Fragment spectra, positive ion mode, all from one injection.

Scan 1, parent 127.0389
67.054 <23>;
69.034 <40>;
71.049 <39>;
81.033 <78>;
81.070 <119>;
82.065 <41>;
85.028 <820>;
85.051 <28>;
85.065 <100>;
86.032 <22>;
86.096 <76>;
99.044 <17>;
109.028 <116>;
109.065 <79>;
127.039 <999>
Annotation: Ion formula probably C6H7O3+. RT 132 s.
Peak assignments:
m/z 69.034 C4H5O+ (C2H2O2 lost)
m/z 71.049 C4H7O+ (C2O2 lost)
m/z 81.033 C5H5O+ (CH2O2 lost)
m/z 85.028 C4H5O2+ (C2H2O lost)
m/z 109.028 C6H5O2+ (H2O lost)
m/z 127.039 C6H7O3+ precursor

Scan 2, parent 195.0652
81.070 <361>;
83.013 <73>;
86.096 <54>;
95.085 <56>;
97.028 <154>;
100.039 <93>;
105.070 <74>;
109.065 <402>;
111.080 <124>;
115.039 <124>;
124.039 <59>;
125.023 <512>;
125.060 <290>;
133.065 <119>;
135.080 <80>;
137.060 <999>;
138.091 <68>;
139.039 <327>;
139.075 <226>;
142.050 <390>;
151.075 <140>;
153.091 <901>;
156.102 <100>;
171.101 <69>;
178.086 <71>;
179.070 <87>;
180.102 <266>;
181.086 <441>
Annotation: Likely formula C10H10O4 ([M+H]+, ion C10H11O4+). RT 133 s.
Peak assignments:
m/z 81.070 C6H9+
m/z 83.013 C4H3O2+
m/z 95.085 C7H11+ (C3O4 lost)
m/z 97.028 C5H5O2+ (C5H6O2 lost)
m/z 105.070 C8H9+ (C2H2O4 lost)
m/z 109.065 C7H9O+ (C3H2O3 lost)
m/z 111.080 C7H11O+ (C3O3 lost)
m/z 115.039 C5H7O3+ (C5H4O lost)
m/z 125.023 C6H5O3+ (C4H6O lost)
m/z 125.060 C7H9O2+ (C3H2O2 lost)
m/z 133.065 C9H9O+ (CH2O3 lost)
m/z 137.060 C8H9O2+ (C2H2O2 lost)
m/z 139.039 C7H7O3+ (C3H4O lost)
m/z 139.075 C8H11O2+ (C2O2 lost)
m/z 151.075 C9H11O2+ (CO2 lost)

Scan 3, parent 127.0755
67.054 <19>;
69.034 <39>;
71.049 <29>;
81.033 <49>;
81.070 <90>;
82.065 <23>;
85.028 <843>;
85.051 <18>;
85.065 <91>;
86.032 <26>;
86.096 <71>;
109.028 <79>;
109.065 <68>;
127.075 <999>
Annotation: Likely formula C7H10O2 ([M+H]+, ion C7H11O2+). RT 133 s.
Peak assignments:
m/z 69.034 C4H5O+ (C3H6O lost)
m/z 81.033 C5H5O+ (C2H6O lost)
m/z 81.070 C6H9+ (CH2O2 lost)
m/z 85.028 C4H5O2+ (C3H6 lost)
m/z 85.065 C5H9O+ (C2H2O lost)
m/z 109.065 C7H9O+ (H2O lost)
m/z 127.075 C7H11O2+ precursor
Chance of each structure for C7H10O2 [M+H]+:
2-oxohept-3-enal, CCCC=CC(=O)C=O: 0.08
5-propylfuran-3-one, CCCC1=CC(=O)CO1: 0.06
2-propylbut-2-enedial, CCCC(C=O)=CC=O: 0.04
4-oxohept-2-enal, CCCC(=O)C=CC=O: 0.04
other: 0.78

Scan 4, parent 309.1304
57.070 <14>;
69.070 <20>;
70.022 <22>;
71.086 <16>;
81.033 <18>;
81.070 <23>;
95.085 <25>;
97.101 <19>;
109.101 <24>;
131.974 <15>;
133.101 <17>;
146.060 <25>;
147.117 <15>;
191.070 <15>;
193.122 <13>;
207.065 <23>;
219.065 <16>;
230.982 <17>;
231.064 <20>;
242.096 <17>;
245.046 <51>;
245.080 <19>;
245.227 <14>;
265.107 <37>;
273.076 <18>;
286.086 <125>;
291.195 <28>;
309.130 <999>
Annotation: The ion is C14H22NaO6+. This scan alone may not settle the call. RT 134 s.

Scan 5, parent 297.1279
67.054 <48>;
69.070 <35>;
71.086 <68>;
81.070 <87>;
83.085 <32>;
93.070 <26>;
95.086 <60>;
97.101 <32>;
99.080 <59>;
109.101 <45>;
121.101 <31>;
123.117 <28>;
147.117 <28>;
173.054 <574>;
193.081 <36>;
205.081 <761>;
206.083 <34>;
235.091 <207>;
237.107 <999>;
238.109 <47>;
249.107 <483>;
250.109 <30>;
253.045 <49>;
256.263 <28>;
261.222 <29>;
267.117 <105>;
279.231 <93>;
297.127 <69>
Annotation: Ion formula probably C9H18N6NaO4+. RT 135 s.
Peak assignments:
m/z 67.054 C5H7+
m/z 71.086 C5H11+
m/z 205.081 C6H10N6NaO+ (C3H8O3 lost)
m/z 235.091 C7H12N6NaO2+ (C2H6O2 lost)
m/z 237.107 C7H14N6NaO2+ (C2H4O2 lost)
m/z 249.107 C8H14N6NaO2+ (CH4O2 lost)
m/z 267.117 C8H16N6NaO3+ (CH2O lost)
m/z 297.127 C9H18N6NaO4+ precursor
Chance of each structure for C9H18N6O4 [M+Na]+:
COCNc1nc(NCOC)nc(N(CO)CO)n1: 0.08
COCN(COC)c1nc(N)nc(N(CO)CO)n1: 0.07
COCN(CO)c1nc(N)nc(N(CO)COC)n1 (in silico): 0.07
other: 0.78

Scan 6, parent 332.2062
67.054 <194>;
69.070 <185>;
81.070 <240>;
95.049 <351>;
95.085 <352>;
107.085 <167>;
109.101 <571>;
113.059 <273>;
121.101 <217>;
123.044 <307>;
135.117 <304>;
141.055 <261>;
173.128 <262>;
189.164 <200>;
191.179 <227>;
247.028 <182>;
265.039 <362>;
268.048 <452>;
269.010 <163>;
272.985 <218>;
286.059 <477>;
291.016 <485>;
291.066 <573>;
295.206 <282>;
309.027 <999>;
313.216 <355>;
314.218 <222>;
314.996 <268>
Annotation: Ion formula probably C16H30NO6+. This scan alone may not settle the call. Some main peaks are unassigned, so the spectrum may be mixed. RT 137 s.

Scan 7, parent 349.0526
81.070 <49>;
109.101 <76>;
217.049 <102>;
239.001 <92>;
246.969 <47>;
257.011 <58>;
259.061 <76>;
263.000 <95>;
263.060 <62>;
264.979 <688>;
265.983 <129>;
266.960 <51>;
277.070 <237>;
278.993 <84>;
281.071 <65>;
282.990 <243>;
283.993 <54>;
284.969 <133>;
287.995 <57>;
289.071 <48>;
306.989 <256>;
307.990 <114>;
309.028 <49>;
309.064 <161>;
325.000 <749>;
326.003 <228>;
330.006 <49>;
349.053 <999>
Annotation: The ion is C14H14NaO9+. Another ion of the same compound would help confirm this. Some main peaks are unassigned, so the spectrum may be mixed. RT 139 s.

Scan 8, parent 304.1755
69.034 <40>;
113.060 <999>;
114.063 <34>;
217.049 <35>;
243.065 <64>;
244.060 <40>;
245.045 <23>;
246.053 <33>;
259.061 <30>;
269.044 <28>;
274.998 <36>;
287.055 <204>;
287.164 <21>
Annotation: Tentatively C=C(C)C(=O)OCCOCCOCCOC(=O)C(=C)C (C14H22O6, [M+NH4]+). Class: Carboxylic acids and derivatives. RT 139 s.
Peak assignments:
m/z 69.034 C4H5O+
m/z 113.060 C6H9O2+
Chance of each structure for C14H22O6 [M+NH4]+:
C=C(C)C(=O)OCCOCCOCCOC(=O)C(=C)C: 0.64
other: 0.36

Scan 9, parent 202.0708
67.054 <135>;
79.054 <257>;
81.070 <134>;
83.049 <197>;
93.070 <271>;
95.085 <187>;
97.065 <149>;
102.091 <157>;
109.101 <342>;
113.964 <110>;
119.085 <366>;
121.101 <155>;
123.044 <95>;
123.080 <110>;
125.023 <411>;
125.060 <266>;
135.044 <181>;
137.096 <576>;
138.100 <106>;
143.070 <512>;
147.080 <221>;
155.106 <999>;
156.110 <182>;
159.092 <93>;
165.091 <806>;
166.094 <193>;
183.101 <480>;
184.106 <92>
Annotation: Ion formula probably C8H12NO5+. Some main peaks are unassigned, so the spectrum may be mixed. RT 139 s.

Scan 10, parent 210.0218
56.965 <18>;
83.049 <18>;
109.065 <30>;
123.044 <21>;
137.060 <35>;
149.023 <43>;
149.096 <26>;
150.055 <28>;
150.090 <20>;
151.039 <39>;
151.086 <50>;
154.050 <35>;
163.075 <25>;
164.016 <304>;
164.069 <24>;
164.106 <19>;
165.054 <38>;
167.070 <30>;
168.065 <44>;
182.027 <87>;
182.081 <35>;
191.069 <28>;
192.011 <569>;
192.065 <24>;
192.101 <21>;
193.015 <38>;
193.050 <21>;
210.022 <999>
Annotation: Likely formula C9H7NO3S ([M+H]+, ion C9H8NO3S+). RT 140 s.
Peak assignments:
m/z 149.023 C8H5O3+ (CH3NS lost)
m/z 150.055 C8H8NO2+ (COS lost)
m/z 151.039 C8H7O3+ (CHNS lost)
m/z 164.016 C8H6NOS+ (CH2O2 lost)
m/z 182.027 C8H8NO2S+ (CO lost)
m/z 192.011 C9H6NO2S+ (H2O lost)
m/z 210.022 C9H8NO3S+ precursor

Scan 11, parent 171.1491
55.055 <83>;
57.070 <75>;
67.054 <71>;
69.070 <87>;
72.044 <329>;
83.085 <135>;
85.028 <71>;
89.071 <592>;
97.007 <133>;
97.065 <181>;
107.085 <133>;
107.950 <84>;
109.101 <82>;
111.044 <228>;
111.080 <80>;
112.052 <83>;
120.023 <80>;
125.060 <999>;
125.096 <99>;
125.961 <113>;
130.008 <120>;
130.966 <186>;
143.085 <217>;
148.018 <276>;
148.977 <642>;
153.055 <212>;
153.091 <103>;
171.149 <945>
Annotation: Ion formula probably C9H19N2O+. Some main peaks are unassigned, so the spectrum may be mixed. RT 140 s.

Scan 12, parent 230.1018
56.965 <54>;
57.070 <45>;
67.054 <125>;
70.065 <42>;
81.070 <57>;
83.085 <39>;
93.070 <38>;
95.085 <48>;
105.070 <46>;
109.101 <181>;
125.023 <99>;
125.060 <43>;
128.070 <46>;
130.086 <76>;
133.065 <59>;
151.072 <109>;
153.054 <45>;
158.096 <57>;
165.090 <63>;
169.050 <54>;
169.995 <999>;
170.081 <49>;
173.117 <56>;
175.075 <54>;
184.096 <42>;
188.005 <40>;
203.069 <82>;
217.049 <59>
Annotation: The ion is C10H16NO5+. This scan alone may not settle the call. Some main peaks are unassigned, so the spectrum may be mixed. RT 141 s.

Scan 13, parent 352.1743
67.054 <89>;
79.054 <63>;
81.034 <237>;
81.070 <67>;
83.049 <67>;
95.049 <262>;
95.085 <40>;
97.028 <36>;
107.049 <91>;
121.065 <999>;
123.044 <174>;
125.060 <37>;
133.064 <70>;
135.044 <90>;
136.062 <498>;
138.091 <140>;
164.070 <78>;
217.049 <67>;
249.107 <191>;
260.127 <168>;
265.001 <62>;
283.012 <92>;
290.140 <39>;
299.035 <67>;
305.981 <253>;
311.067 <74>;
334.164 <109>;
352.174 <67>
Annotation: Likely formula C18H25NO6 ([M+H]+, ion C18H26NO6+). Class: Phenols. RT 142 s.
Peak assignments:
m/z 67.054 C5H7+
m/z 79.054 C6H7+
m/z 81.034 C5H5O+
m/z 81.070 C6H9+
m/z 83.049 C5H7O+
m/z 95.049 C6H7O+
m/z 107.049 C7H7O+
m/z 121.065 C8H9O+
m/z 123.044 C7H7O2+
m/z 133.064 C9H9O+
m/z 135.044 C8H7O2+
m/z 138.091 C8H12NO+
m/z 164.070 C9H10NO2+
m/z 334.164 C18H24NO5+ (H2O lost)
m/z 352.174 C18H26NO6+ precursor
Chance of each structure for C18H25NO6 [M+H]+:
CC(O)C(O)C(O)C(O)C=CC=CC(=O)NCCc1ccc(O)cc1 (in silico): 0.21
other: 0.79

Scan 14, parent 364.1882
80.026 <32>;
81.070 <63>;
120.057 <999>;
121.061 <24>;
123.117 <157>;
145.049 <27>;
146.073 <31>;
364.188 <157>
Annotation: Likely formula C17H30ClNO5 ([M+H]+, ion C17H31ClNO5+). RT 143 s.
Peak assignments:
m/z 81.070 C6H9+
m/z 120.057 C5H11ClN+
m/z 123.117 C9H15+
m/z 364.188 C17H31ClNO5+ precursor
Chance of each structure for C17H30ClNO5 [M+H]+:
CC1(C)CC(OC(=O)CCC(=O)OCCO)CC(C)(C)N1CCCl (in silico): 0.18
other: 0.82

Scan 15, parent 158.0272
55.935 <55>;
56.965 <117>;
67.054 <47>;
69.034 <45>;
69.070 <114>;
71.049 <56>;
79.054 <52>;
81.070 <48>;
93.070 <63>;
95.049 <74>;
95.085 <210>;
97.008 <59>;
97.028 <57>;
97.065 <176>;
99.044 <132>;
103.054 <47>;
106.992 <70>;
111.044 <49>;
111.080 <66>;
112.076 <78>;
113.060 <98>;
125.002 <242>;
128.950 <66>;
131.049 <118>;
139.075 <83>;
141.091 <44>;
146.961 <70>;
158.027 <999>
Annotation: Ion formula probably C6H8NO2S+. This spectrum alone may not be enough to confirm it. RT 143 s.

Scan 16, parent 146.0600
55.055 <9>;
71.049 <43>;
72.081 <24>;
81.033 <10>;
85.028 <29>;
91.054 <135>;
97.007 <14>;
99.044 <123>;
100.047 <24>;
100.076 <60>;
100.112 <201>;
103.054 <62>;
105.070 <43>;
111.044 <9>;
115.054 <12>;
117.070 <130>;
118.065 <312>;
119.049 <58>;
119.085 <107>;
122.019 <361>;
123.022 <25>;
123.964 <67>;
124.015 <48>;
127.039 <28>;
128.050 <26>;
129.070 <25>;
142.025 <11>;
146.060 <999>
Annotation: Ion formula probably C9H8NO+. RT 143 s.

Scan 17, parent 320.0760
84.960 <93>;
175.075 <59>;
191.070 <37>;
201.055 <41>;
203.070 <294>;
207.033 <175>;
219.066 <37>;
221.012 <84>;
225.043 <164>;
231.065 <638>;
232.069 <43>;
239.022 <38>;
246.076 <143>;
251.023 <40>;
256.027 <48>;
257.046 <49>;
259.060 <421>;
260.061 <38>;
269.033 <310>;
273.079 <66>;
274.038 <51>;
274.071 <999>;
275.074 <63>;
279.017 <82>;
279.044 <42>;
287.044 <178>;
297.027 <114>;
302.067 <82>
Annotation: Likely formula C15H13NO7 ([M+H]+, ion C15H14NO7+). RT 144 s.
Peak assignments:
m/z 175.075 C11H11O2+
m/z 201.055 C12H9O3+
m/z 203.070 C12H11O3+
m/z 231.065 C13H11O4+ (C2H3NO3 lost)
m/z 246.076 C13H12NO4+ (C2H2O3 lost)
m/z 259.060 C14H11O5+ (CH3NO2 lost)
m/z 274.071 C14H12NO5+ (CH2O2 lost)
m/z 302.067 C15H12NO6+ (H2O lost)

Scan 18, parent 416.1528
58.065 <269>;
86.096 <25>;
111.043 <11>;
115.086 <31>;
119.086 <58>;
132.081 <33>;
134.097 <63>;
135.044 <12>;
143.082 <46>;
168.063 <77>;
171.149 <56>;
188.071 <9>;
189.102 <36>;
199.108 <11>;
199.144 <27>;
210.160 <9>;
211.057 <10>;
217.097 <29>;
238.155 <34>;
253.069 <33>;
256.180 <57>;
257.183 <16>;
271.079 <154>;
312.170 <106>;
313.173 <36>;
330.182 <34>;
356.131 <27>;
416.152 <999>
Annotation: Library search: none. Formula: undetermined. Neutral losses: C2H4O2 to 356.131. Low-mass fragments fit 171.149 C9H19N2O+, 143.082 C6H11N2O2+, 134.097 C9H12N+, 132.081 C9H10N+, 119.086 C9H11+, 115.086 C5H11N2O+, 86.096 C5H12N+, 58.065 C3H8N+. RT 144 s.

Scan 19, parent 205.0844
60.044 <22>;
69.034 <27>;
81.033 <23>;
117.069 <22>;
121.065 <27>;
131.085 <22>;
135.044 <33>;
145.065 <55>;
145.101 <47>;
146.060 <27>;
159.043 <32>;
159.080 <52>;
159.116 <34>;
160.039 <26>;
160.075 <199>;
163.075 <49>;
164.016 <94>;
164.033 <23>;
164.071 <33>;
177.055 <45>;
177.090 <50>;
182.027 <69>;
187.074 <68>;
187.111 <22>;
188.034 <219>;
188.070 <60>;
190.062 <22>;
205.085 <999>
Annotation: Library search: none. Formula: undetermined. Neutral losses: H2O to 187.074, CO to 177.090, C2H2O to 163.075, C2H6O to 159.043. Low-mass fragments fit 145.101 C11H13+, 131.085 C10H11+, 121.065 C8H9O+, 117.069 C9H9+, 81.033 C5H5O+, 69.034 C4H5O+, 60.044 C2H6NO+. RT 146 s.

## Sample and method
Organism or sample type: Alternaria
Acquired on: Q Exactive
Study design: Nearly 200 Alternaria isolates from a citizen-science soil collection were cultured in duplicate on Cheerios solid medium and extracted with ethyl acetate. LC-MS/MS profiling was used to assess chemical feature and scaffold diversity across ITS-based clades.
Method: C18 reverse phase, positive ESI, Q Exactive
Extract: ethyl acetate
Material: fungal culture extract
Time: 3 weeks
Study: Chemical and Genetic Fungal Diversity
